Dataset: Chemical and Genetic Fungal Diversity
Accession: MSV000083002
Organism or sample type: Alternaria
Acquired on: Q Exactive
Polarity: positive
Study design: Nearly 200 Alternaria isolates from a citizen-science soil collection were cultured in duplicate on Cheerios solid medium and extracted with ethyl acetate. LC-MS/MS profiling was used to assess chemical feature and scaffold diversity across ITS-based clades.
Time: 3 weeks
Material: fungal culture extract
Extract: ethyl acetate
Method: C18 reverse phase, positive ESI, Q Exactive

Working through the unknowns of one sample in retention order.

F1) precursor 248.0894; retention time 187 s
58.0653 (12)
59.0494 (22) C3H7O+ (loss of C8H8NNaO3)
81.0699 (15) C6H9+ (loss of C5H6NNaO4)
86.0600 (129) C4H8NO+ (loss of C7H7NaO3)
87.0441 (25) C4H7O2+ (loss of C7H8NNaO2)
95.0856 (13) C7H11+ (loss of C4H4NNaO4)
97.0648 (12)
104.0704 (18) C4H10NO2+ (loss of C7H5NaO2)
106.0863 (29) C4H12NO2+ (loss of C7H3NaO2)
107.0853 (11)
111.0439 (13) C6H7O2+ (loss of C5H8NNaO2)
115.0753 (36) C6H11O2+ (loss of C5H4NNaO2)
120.0807 (10)
121.1007 (11)
130.0651 (45) C9H8N+ (loss of C2H7NaO4)
144.0444 (305) C9H6NO+ (loss of C2H9NaO3)
145.0479 (52)
146.0599 (22) C9H8NO+ (loss of C2H7NaO3)
151.0725 (17) C7H12NaO2+ (loss of C4H3NO2)
159.0916 (105)
160.0955 (13)
170.0599 (11)
184.0759 (10)
187.0872 (16)
188.0705 (128) C11H10NO2+ (loss of H5NaO2)
189.0737 (24)
201.1024 (84)
202.0862 (32)
202.1054 (17)
205.0982 (27)
208.0938 (17)
229.0962 (12)
230.0449 (67)
230.0798 (32)
231.1016 (12)
248.0892 (999) C11H15NNaO4+ precursor
Interpretation: Best ion formula, uncertain: C11H15NNaO4+. This ion alone may not settle the call.

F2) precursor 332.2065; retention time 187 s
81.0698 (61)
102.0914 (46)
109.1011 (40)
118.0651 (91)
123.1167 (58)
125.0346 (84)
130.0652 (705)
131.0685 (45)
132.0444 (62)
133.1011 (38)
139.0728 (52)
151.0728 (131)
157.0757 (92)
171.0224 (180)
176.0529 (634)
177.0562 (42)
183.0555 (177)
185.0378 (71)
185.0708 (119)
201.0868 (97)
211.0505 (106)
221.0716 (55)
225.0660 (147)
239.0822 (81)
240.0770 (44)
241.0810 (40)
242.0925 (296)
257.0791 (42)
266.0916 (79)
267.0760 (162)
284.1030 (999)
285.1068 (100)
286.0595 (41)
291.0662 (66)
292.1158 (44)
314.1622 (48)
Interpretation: Best ion formula, uncertain: C16H30NO6+. A better scan would help confirm this. Much of the strong signal is not assigned to this ion.

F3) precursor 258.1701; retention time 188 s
57.0339 (36)
57.0702 (47) C4H9+
67.0543 (108) C5H7+ (loss of C8H17NO4)
69.0699 (69) C5H9+ (loss of C8H15NO4)
71.0493 (32)
81.0699 (55) C6H9+ (loss of C7H15NO4)
83.0855 (55) C6H11+ (loss of C7H13NO4)
85.0648 (480) C5H9O+ (loss of C8H15NO3)
86.0600 (283)
86.0964 (74)
93.0699 (76) C7H9+ (loss of C6H15NO4)
95.0855 (75) C7H11+ (loss of C6H13NO4)
97.0647 (45) C6H9O+ (loss of C7H15NO3)
99.0805 (33)
104.0706 (178)
107.0855 (45) C8H11+ (loss of C5H13NO4)
109.1012 (999) C8H13+ (loss of C5H11NO4)
110.1044 (41)
113.0597 (78) C6H9O2+ (loss of C7H15NO2)
119.0855 (42) C9H11+ (loss of C4H13NO4)
120.0807 (53)
127.1117 (196) C8H15O+ (loss of C5H9NO3)
130.0651 (181)
137.0961 (286) C9H13O+ (loss of C4H11NO3)
139.0728 (119)
151.0727 (200)
155.1066 (390) C9H15O2+ (loss of C4H9NO2)
163.0728 (112)
165.0884 (176)
173.1174 (51) C9H17O3+ (loss of C4H7NO)
195.0990 (83)
203.0698 (47)
222.1207 (33)
231.0650 (215)
236.0348 (38)
258.1702 (398) C13H24NO4+ precursor
Interpretation: Best ion formula, uncertain: C13H24NO4+.

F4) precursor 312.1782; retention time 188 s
74.0965 (30)
81.0335 (62) C5H5O+
120.0808 (999) C8H10N+ (loss of C6H17NaO5)
151.0728 (38)
166.0863 (78) C9H12NO2+ (loss of C5H15NaO3)
293.1730 (26)
293.2110 (67)
312.1789 (412) C14H27NNaO5+ precursor
Interpretation: Best ion formula, uncertain: C14H27NNaO5+. This ion alone may not settle the call.

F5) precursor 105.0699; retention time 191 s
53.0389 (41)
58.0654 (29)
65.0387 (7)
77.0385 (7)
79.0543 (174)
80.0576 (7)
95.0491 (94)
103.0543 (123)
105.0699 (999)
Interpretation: Ion formula C8H9+; adduct and structure open.

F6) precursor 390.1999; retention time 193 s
57.0702 (69) C4H9+
58.0654 (24)
67.0544 (20)
70.0651 (21)
71.0855 (73) C5H11+
81.0699 (97) C6H9+
84.0807 (90) C5H10N+
99.0440 (24)
102.0913 (132) C5H12NO+
123.1168 (151) C9H15+
143.0940 (93)
145.0494 (49) C6H9O4+
149.0233 (460) C8H5O3+
159.0652 (34)
167.0340 (60) C8H7O4+
184.1332 (61) C10H18NO2+
184.1687 (21)
193.1385 (27)
202.1074 (196) C9H16NO4+ (loss of C9H13N2NaO)
203.1105 (21)
216.1229 (87) C10H18NO4+ (loss of C8H11N2NaO)
236.1491 (105) C10H22NO5+ (loss of C8H7N2Na)
245.1495 (21)
250.1546 (33)
275.1363 (47) C13H20N2NaO3+ (loss of C5H9NO2)
284.1851 (23)
285.1841 (34)
317.8801 (37)
318.2153 (23)
330.1785 (68) C16H25N3NaO3+ (loss of C2H4O2)
358.1734 (999) C17H25N3NaO4+ (loss of CH4O)
359.1766 (113)
372.2371 (34)
390.2003 (554) C18H29N3NaO5+ precursor
Interpretation: Best ion formula, uncertain: C18H29N3NaO5+.

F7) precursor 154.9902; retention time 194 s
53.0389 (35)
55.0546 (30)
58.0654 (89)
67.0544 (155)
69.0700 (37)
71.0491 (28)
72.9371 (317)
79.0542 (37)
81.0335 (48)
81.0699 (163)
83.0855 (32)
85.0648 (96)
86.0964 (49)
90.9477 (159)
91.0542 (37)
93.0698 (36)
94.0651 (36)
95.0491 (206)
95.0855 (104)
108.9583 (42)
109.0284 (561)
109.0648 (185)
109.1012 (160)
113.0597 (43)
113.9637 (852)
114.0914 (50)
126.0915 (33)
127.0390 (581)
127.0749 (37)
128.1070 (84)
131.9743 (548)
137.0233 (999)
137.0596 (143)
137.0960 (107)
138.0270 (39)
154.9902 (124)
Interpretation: Probably not a sample metabolite as such: iron adduct ion, FeC4H7N2O+.

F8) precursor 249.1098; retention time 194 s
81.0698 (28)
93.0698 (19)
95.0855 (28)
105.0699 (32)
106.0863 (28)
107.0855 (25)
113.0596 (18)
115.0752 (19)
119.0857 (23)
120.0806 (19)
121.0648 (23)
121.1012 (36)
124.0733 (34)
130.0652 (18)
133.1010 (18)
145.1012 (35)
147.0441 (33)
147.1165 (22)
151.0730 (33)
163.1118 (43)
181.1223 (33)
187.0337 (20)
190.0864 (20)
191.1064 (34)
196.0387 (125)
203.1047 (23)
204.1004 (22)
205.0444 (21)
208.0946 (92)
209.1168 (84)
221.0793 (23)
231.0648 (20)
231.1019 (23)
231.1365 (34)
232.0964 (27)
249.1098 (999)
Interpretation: Mass differences fit C2H4 to 221.0793, CH2O2 to 203.1047. Low-mass fragments fit 163.1118 C11H15O+, 147.1165 C11H15+, 133.1010 C10H13+, 130.0652 C9H8N+, 121.0648 C8H9O+, 120.0806 C8H10N+, 119.0857 C9H11+, 115.0752 C6H11O2+, 113.0596 C6H9O2+, 107.0855 C8H11+, 106.0863 C4H12NO2+, 105.0699 C8H9+, 95.0855 C7H11+, 93.0698 C7H9+, 81.0698 C6H9+. No formula scored well. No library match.

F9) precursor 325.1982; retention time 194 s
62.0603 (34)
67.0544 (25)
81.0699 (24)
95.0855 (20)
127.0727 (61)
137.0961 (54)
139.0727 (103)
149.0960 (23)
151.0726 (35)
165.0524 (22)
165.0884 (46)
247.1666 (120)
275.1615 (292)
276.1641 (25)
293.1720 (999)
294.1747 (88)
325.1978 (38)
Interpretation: Mass differences fit CH4O to 293.1720. No formula scored well. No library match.

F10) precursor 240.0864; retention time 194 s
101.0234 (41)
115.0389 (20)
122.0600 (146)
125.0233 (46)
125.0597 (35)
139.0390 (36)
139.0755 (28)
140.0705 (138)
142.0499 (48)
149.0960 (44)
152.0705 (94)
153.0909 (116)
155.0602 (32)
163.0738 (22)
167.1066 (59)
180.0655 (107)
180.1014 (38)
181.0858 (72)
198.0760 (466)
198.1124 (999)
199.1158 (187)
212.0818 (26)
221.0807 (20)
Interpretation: Ion C11H14NO5+, likely [M+H]+ of C11H13NO5; structure open. Much of the strong signal is not assigned to this ion.

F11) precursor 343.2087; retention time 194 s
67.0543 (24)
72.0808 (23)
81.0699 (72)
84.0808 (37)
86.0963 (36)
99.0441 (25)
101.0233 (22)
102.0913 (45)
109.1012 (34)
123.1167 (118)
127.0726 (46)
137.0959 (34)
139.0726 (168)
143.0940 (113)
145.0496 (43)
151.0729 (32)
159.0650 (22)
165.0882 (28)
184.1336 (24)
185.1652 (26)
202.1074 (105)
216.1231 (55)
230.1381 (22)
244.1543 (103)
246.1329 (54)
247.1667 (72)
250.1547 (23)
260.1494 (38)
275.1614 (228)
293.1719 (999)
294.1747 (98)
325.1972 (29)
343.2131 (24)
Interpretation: Low-mass fragments fit 123.1167 C9H15+, 81.0699 C6H9+. No formula scored well. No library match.

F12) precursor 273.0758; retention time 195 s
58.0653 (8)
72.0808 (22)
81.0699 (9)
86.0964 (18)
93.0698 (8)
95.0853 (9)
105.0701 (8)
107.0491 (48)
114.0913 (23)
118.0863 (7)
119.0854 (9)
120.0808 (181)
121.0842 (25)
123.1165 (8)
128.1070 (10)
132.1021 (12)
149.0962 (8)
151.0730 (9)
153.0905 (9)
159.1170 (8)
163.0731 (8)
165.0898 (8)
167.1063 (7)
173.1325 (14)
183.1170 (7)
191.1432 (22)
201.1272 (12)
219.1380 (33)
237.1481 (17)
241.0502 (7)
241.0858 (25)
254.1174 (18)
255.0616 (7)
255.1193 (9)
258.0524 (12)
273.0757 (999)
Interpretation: Low-mass fragments fit 132.1021 C6H14NO2+, 128.1070 C7H14NO+, 120.0808 C8H10N+, 119.0854 C9H11+, 114.0913 C6H12NO+, 107.0491 C7H7O+, 86.0964 C5H12N+, 72.0808 C4H10N+. Often a marker: 120.0808 (phenylalanine immonium); isomers are possible. No formula scored well. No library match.

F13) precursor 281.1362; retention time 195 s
55.0546 (48) C4H7+
57.0702 (53) C4H9+
58.0654 (80)
67.0544 (59) C5H7+
69.0700 (126) C5H9+
81.0699 (162) C6H9+
83.0855 (115) C6H11+ (loss of C7H11NaO5)
86.0601 (63)
93.0699 (37) C7H9+ (loss of C6H13NaO5)
95.0855 (133) C7H11+ (loss of C6H11NaO5)
97.1012 (104) C7H13+ (loss of C6H9NaO5)
105.0699 (38) C8H9+ (loss of C5H13NaO5)
107.0856 (68) C8H11+ (loss of C5H11NaO5)
109.1011 (67) C8H13+ (loss of C5H9NaO5)
111.1168 (62) C8H15+ (loss of C5H7NaO5)
119.0854 (39) C9H11+ (loss of C4H11NaO5)
121.1012 (39)
123.1168 (140) C9H15+ (loss of C4H7NaO5)
133.1013 (60) C10H13+ (loss of C3H9NaO5)
143.0943 (41)
147.1168 (44) C11H15+ (loss of C2H7NaO5)
150.0913 (327)
161.1325 (44) C12H17+ (loss of CH5NaO5)
171.1259 (58)
183.0654 (83) C9H11O4+ (loss of C4H11NaO)
186.1125 (81)
197.0808 (56) C10H13O4+ (loss of C3H9NaO)
202.1074 (79)
206.0550 (222)
245.0807 (38)
245.1541 (44)
245.2264 (92)
253.1546 (78)
258.0918 (70)
263.2369 (64)
281.1362 (999) C13H22NaO5+ precursor
Interpretation: Best ion formula, uncertain: C13H22NaO5+. This ion alone may not settle the call.

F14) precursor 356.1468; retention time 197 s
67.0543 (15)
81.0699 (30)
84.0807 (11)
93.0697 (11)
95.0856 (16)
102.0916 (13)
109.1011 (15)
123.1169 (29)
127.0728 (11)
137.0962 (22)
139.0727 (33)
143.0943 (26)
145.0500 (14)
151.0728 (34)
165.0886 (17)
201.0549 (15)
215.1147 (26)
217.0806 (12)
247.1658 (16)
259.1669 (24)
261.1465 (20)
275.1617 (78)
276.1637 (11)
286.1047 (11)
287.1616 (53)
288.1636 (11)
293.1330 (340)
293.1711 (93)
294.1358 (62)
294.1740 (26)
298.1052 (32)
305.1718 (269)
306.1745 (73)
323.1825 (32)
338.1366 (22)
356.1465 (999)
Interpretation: Ion formula C18H23NNaO5+; adduct and structure open. This ion alone may not settle the call.

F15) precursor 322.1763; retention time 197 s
68.0496 (42) C4H6N+
69.0698 (29)
70.0652 (739) C4H8N+
81.0699 (51) C6H9+
86.0600 (41) C4H8NO+
88.0757 (28)
93.0701 (38)
95.0491 (26)
95.0857 (34)
99.0439 (24)
102.0914 (39)
105.0699 (29)
116.0706 (263) C5H10NO2+
121.0648 (85) C8H9O+
121.1012 (36)
123.1169 (41) C9H15+ (loss of C7H9N3O4)
130.0863 (30)
133.1010 (37)
139.0735 (36)
147.1165 (23)
151.0728 (39)
158.0812 (58) C7H12NO3+ (loss of C9H12N2O)
163.0732 (27)
163.1119 (28)
165.1022 (999) C9H13N2O+ (loss of C7H11NO3)
166.1060 (48)
187.0579 (48)
272.0804 (25)
274.9987 (26)
275.1629 (30)
281.1357 (32)
285.1483 (22)
293.1724 (61)
304.1573 (28)
304.1917 (40)
305.1717 (92)
Interpretation: Ion C16H24N3O4+, likely [M+H]+ of C16H23N3O4; structure open.

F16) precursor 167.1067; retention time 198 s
57.0338 (62) C3H5O+ (loss of C7H10O)
71.0492 (345) C4H7O+ (loss of C6H8O)
79.0542 (184) C6H7+ (loss of C4H8O2)
81.0699 (65) C6H9+ (loss of C4H6O2)
83.0492 (28)
84.9597 (768)
85.0284 (41) C4H5O2+ (loss of C6H10)
93.0699 (203) C7H9+ (loss of C3H6O2)
95.0491 (43) C6H7O+ (loss of C4H8O)
95.0855 (27)
97.0648 (69) C6H9O+ (loss of C4H6O)
102.9702 (204)
105.0699 (134) C8H9+ (loss of C2H6O2)
107.0491 (35) C7H7O+ (loss of C3H8O)
107.0855 (659) C8H11+ (loss of C2H4O2)
108.0887 (44)
109.0647 (29)
111.0440 (41) C6H7O2+ (loss of C4H8)
120.9808 (115)
121.0648 (73) C8H9O+ (loss of C2H6O)
121.1011 (291)
122.1044 (27)
123.0805 (32) C8H11O+ (loss of C2H4O)
125.0597 (87) C7H9O2+ (loss of C3H6)
125.0959 (30)
125.9863 (51)
126.0550 (32)
131.0855 (76) C10H11+ (loss of 2 H2O)
139.0752 (27)
139.1118 (29)
143.9967 (93)
149.0601 (58)
149.0961 (493) C10H13O+ (loss of H2O)
150.0546 (46)
150.1007 (33)
167.1066 (999) C10H15O2+ precursor
Interpretation: Ion formula C10H15O2+; adduct and structure open.
